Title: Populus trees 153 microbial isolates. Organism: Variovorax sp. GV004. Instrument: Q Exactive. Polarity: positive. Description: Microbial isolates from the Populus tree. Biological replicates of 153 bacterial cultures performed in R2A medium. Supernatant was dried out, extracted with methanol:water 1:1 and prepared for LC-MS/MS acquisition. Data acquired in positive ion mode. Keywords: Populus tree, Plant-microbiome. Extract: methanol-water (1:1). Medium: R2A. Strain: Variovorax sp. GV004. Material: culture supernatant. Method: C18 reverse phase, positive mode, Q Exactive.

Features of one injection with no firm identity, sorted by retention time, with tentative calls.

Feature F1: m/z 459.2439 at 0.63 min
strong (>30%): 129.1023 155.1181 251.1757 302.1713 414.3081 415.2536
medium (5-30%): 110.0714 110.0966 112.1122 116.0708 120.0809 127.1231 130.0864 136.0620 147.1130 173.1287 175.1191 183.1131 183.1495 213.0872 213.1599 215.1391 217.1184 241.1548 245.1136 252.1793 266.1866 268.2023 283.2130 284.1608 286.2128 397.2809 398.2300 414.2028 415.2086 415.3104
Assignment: C20H35N4O8+; most likely C20H34N4O8 as [M+H]+. No structure assigned. A better scan would help confirm this. Confidence 0.71.
Fragment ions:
  398.2300: C19H32N3O6+ (CH3NO2 lost)
  302.1713: C13H24N3O5+
  286.2128: C14H28N3O3+
  284.1608: C13H22N3O4+
  283.2130: C14H27N4O2+
  268.2023: C14H26N3O2+
  266.1866: C14H24N3O2+
  251.1757: C14H23N2O2+
  245.1136: C10H17N2O5+
  241.1548: C12H21N2O3+
  217.1184: C9H17N2O4+
  215.1391: C10H19N2O3+
  213.1599: C11H21N2O2+
  213.0872: C9H13N2O4+
  183.1495: C10H19N2O+
  183.1131: C9H15N2O2+
  175.1191: C6H15N4O2+
  173.1287: C8H17N2O2+
  155.1181: C8H15N2O+
  147.1130: C6H15N2O2+
  130.0864: C6H12NO2+
  127.1231: C7H15N2+
  116.0708: C5H10NO2+
  112.1122: C7H14N+
  110.0966: C7H12N+
  110.0714: C5H8N3+

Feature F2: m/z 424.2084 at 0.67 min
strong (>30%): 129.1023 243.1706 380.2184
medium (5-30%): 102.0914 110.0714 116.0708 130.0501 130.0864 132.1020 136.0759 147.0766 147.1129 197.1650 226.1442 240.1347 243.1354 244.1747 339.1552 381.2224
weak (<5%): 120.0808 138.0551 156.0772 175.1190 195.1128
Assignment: Ion formula probably C20H30N3O7+. Confidence 0.54.
Fragment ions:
  380.2184: C19H30N3O5+ (CO2 lost)
  339.1552: C16H23N2O6+ (C4H7NO lost)
  243.1706: C12H23N2O3+
  240.1347: C11H18N3O3+
  226.1442: C12H20NO3+
  197.1650: C11H21N2O+
  195.1128: C10H15N2O2+
  156.0772: C6H10N3O2+
  147.1129: C6H15N2O2+
  147.0766: C5H11N2O3+
  138.0551: C7H8NO2+
  136.0759: C8H10NO+
  132.1020: C6H14NO2+
  130.0864: C6H12NO2+
  130.0501: C5H8NO3+
  116.0708: C5H10NO2+
  110.0714: C5H8N3+
  102.0914: C5H12NO+

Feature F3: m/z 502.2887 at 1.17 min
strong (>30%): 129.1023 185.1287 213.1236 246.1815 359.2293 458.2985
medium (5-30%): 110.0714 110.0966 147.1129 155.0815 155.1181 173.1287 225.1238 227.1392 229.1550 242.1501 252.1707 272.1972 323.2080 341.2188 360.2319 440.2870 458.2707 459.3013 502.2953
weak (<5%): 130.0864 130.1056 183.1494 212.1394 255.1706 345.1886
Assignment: Precursor loses CO2 to 458.2985. By mass alone: 173.1287 C8H17N2O2+, 155.1181 C8H15N2O+, 155.0815 C7H11N2O2+, 147.1129 C6H15N2O2+, 110.0966 C7H12N+, 110.0714 C5H8N3+.
